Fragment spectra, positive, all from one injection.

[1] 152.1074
- strong: 152.107 [C9H14NO+ precursor]
- medium: 108.081 [C7H10N+ (loss of C2H4O)],107.061
- weak: 134.061,108.045 [C6H6NO+ (loss of C3H8)],125.071,109.085,124.076 [C7H10NO+ (loss of C2H4)],135.056,135.092
Likely formula C9H13NO ([M+H]+, ion C9H14NO+). Elutes at 1.1 min.

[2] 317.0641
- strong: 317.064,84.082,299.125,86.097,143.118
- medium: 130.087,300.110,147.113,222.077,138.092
Fragments with one fitting formula: 147.113 C6H15N2O2+, 138.092 C8H12NO+, 130.087 C6H12NO2+, 86.097 C5H12N+, 84.082 C5H10N+. Elutes at 1.1 min.

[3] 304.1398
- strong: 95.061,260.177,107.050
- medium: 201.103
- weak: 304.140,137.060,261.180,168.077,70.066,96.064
The ion is C13H22NO7+. A better scan would help confirm this. Much of the strong signal is not assigned to this ion. Elutes at 1.1 min.

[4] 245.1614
- strong: 70.066 [C4H8N+],245.159
- medium: 84.082 [C5H10N+],112.088 [C5H10N3+],97.029 [C5H5O2+],228.123,200.129,138.092 [C8H12NO+],158.082 [C7H12NO3+ (loss of C3H9N3)],86.061 [C4H8NO+]
Likely formula C10H20N4O3 ([M+H]+, ion C10H21N4O3+). A better scan would help confirm this. Elutes at 1.1 min.

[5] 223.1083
- strong: 223.108 [C11H15N2O3+ precursor],178.087 [C10H12NO2+ (loss of CH3NO)]
- medium: 206.103,205.097,161.060 [C10H9O2+ (loss of CH6N2O)],206.082 [C11H12NO3+ (loss of NH3)],188.092,86.061 [C4H8NO+],175.087 [C10H11N2O+ (loss of CH4O2)],74.061 [C3H8NO+]
Likely formula C11H14N2O3 ([M+H]+, ion C11H15N2O3+). Elutes at 1.0 min.

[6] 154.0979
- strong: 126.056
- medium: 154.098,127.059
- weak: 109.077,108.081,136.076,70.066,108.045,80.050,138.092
The ion is C7H12N3O+. Elutes at 1.0 min.

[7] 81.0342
- strong: 81.034 [C5H5O+ precursor]
- medium: 53.040 [C4H5+ (loss of CO)]
- weak: 67.043,79.055,54.043,51.024 [C4H3+ (loss of CH2O)],65.039,55.055,54.035,55.019
Tentative composition C5H5O+. Elutes at 1.1 min.

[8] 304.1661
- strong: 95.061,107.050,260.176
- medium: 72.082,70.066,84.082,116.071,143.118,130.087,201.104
Losses from the precursor: CO2 to 260.176. Fragments with one fitting formula: 143.118 C7H15N2O+, 130.087 C6H12NO2+, 116.071 C5H10NO2+, 107.050 C7H7O+, 95.061 C5H7N2+, 84.082 C5H10N+, 72.082 C4H10N+. Elutes at 1.1 min.

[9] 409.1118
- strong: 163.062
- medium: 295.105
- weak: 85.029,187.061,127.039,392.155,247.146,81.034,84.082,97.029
Fragments with one fitting formula: 163.062 C7H7N4O+, 127.039 C6H7O3+, 97.029 C5H5O2+, 85.029 C4H5O2+, 84.082 C5H10N+, 81.034 C5H5O+. Elutes at 1.2 min.

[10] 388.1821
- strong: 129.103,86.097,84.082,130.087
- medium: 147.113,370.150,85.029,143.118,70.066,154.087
Fragments with one fitting formula: 154.087 C8H12NO2+, 147.113 C6H15N2O2+, 143.118 C7H15N2O+, 130.087 C6H12NO2+, 129.103 C6H13N2O+, 86.097 C5H12N+, 85.029 C4H5O2+, 84.082 C5H10N+, 70.066 C4H8N+. Elutes at 1.1 min.

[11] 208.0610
- strong: 162.055 [C9H8NO2+ (loss of CH2O2)],208.061 [C10H10NO4+ precursor]
- medium: 163.059,85.029 [C4H5O2+],191.082,191.119
- weak: 150.055 [C8H8NO2+ (loss of C2H2O2)],153.041,96.082,136.062
Tentative composition C10H10NO4+. Elutes at 1.1 min.

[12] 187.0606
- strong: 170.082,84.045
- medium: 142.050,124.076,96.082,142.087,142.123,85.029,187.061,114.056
The ion is C8H11O5+. A better scan would help confirm this. Much of the strong signal is not assigned to this ion. Elutes at 1.2 min.

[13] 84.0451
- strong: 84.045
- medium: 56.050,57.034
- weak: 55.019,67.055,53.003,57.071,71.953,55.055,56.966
Losses from the precursor: HCN to 57.034, CO to 56.050. Elutes at 1.1 min.

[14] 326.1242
- strong: 326.124 [C15H20NO7+ precursor]
- medium: 308.114 [C15H18NO6+ (loss of H2O)],136.076 [C8H10NO+],148.076 [C9H10NO+],123.045 [C7H7O2+],280.119 [C14H18NO5+ (loss of CH2O2)],165.055 [C9H9O3+],182.082 [C9H12NO3+],119.050 [C8H7O+],107.050 [C7H7O+]
[M+H-H2O]+ of C15H21NO8; probably N-Fructosyl tyrosine, O=C(O)C(Cc1ccc(O)cc1)NCC1(O)OC(CO)C(O)C1O or a near isomer. Likely class: Carboxylic acids and derivatives. Elutes at 1.0 min.
Ranked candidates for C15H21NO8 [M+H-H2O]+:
  N-Fructosyl tyrosine, O=C(O)C(Cc1ccc(O)cc1)NCC1(O)OC(CO)C(O)C1O, p=25%
  N-(1-deoxy-fructopyranos-1-yl)-tyrosine betaine, O=C(O)C(Cc1ccc(O)cc1)NCC1(O)OCC(O)C(O)C1O, p=12%
  O=C(O)C(Cc1ccc(O)cc1)NCC(=O)C(O)C(O)C(O)CO, p=8%
  O=C(O)C(Cc1ccc(O)cc1)NC1(CO)OC(CO)C(O)C1O, p=7%
  other, p=48%

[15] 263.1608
- strong: 172.097 [C8H14NO3+ (loss of C3H9NO2)],154.087 [C8H12NO2+],263.161 [C11H23N2O5+ precursor]
- medium: 246.134 [C11H20NO5+ (loss of NH3)]
- weak: 173.101,155.090,110.061 [C6H8NO+],126.092 [C7H12NO+],118.087 [C5H12NO2+],82.066 [C5H8N+]
Likely formula C11H22N2O5 ([M+H]+, ion C11H23N2O5+). Elutes at 1.1 min.

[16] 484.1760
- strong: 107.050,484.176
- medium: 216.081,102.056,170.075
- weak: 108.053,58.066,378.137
Fragments with one fitting formula: 107.050 C7H7O+, 102.056 C4H8NO2+. Tentative formulas, best first: C21H30N3O8S+ (89% of fragment height). Elutes at 1.0 min.

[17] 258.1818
- strong: 70.066 [C4H8N+],84.082 [C5H10N+]
- medium: 89.108 [C4H13N2+],215.140 [C10H19N2O3+ (loss of C2H5N)],170.082 [C8H12NO3+ (loss of C4H12N2)],126.092 [C7H12NO+],258.183 [C12H24N3O3+ precursor]
- weak: 201.124 [C9H17N2O3+ (loss of C3H7N)],112.076 [C6H10NO+],72.082 [C4H10N+]
Tentative composition C12H24N3O3+. Elutes at 1.0 min.

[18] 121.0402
- strong: 121.040 [C6H5N2O+ precursor],93.045 [C5H5N2+ (loss of CO)]
- weak: 94.049,66.035 [C4H4N+ (loss of C2HNO)],94.065
Likely formula C6H4N2O ([M+H]+, ion C6H5N2O+). Elutes at 1.0 min.

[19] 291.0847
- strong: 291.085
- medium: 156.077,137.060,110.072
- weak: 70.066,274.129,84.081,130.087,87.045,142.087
Fragments with one fitting formula: 156.077 C6H10N3O2+, 130.087 C6H12NO2+, 110.072 C5H8N3+, 87.045 C4H7O2+, 84.081 C5H10N+. Elutes at 1.1 min.

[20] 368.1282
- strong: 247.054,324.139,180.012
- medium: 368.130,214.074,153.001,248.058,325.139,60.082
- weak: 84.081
Losses from the precursor: CO2 to 324.139. Fragments with one fitting formula: 84.081 C5H10N+, 60.082 C3H10N+. Tentative formulas, best first: C16H22N3O5S+ (75% of fragment height). Elutes at 1.2 min.

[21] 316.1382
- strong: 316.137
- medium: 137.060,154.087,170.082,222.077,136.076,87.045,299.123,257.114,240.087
Losses from the precursor: C6H10O4 to 170.082, C6H10O5 to 154.087. Fragments with one fitting formula: 170.082 C8H12NO3+, 136.076 C8H10NO+, 87.045 C4H7O2+. Elutes at 1.2 min.

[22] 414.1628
- strong: 136.062 [C5H6N5+]
- medium: 85.029 [C4H5O2+],107.050 [C7H7O+],145.050 [C6H9O4+],84.081 [C5H10N+],70.066 [C4H8N+],163.060 [C6H11O5+]
- weak: 127.040 [C6H7O3+],81.034 [C5H5O+],97.029 [C5H5O2+]
Likely formula C16H23N5O8 ([M+H]+, ion C16H24N5O8+). Elutes at 1.1 min.

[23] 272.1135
- strong: 154.087 [C8H12NO2+],172.097 [C8H14NO3+],127.087
- medium: 110.061 [C6H8NO+],272.114 [C12H18NO6+ precursor],70.066 [C4H8N+],254.148,255.135
- weak: 111.092,254.101
The ion is C12H18NO6+. A better scan would help confirm this. Elutes at 1.1 min.

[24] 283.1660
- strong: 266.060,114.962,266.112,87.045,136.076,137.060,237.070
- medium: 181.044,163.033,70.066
Tentative composition C14H23N2O4+. A better scan would help confirm this. Elutes at 1.1 min.

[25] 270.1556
- strong: 91.040 [C3H7O3+],85.029 [C4H5O2+],163.061,107.050 [C7H7O+],180.064,145.050 [C6H9O4+],61.029 [C2H5O2+],70.066,193.098,97.029 [C5H5O2+]
Tentative composition C10H24NO7+. Elutes at 1.1 min.

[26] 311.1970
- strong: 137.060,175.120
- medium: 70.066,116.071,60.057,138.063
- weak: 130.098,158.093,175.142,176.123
Fragments with one fitting formula: 130.098 C5H12N3O+, 116.071 C5H10NO2+, 70.066 C4H8N+. Elutes at 1.2 min.

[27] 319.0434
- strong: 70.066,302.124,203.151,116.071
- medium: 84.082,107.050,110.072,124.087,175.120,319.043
Fragments with one fitting formula: 124.087 C6H10N3+, 116.071 C5H10NO2+, 110.072 C5H8N3+, 107.050 C7H7O+, 84.082 C5H10N+, 70.066 C4H8N+. Elutes at 1.1 min.

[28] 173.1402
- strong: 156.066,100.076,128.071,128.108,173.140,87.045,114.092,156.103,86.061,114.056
Tentative composition C7H17N4O+. Elutes at 1.0 min.

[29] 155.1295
- strong: 70.066 [C4H8N+ (loss of C3H7N3)],112.088 [C5H10N3+ (loss of C2H5N)]
- medium: 110.072 [C5H8N3+ (loss of C2H7N)]
- weak: 96.045,84.045,82.066 [C5H8N+ (loss of C2H7N3)],71.069,155.130 [C7H15N4+ precursor],110.061,138.056
Likely formula C7H14N4 ([M+H]+, ion C7H15N4+). Elutes at 1.2 min.

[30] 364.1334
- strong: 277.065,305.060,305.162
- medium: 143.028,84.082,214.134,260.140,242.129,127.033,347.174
Losses from the precursor: C3H9N to 305.060. Fragments with one fitting formula: 84.082 C5H10N+. Elutes at 1.1 min.

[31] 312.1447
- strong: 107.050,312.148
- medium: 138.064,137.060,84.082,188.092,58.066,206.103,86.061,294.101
Fragments with one fitting formula: 107.050 C7H7O+, 86.061 C4H8NO+, 84.082 C5H10N+. Elutes at 1.1 min.

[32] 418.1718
- strong: 137.060 [C8H9O2+],264.108 [C10H18NO7+],154.087 [C8H12NO2+]
- medium: 86.097 [C5H12N+],84.082 [C5H10N+],129.103,197.129,85.029 [C4H5O2+],172.097 [C8H14NO3+],246.098 [C10H16NO6+]
Likely formula C18H27NO10 ([M+H]+, ion C18H28NO10+). Elutes at 1.1 min.

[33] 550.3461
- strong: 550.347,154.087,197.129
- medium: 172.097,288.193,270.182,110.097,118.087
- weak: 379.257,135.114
Fragments with one fitting formula: 172.097 C8H14NO3+, 154.087 C8H12NO2+, 135.114 C5H15N2O2+, 118.087 C5H12NO2+, 110.097 C7H12N+. Elutes at 1.2 min.

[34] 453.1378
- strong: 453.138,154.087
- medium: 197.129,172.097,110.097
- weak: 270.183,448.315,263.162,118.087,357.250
The ion is C16H30KO12+. Another ion of the same compound would help confirm this. Elutes at 1.1 min.

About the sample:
Sample origin: Cyrtopodium glutiniferum
Instrument: Q Exactive Plus
Preparation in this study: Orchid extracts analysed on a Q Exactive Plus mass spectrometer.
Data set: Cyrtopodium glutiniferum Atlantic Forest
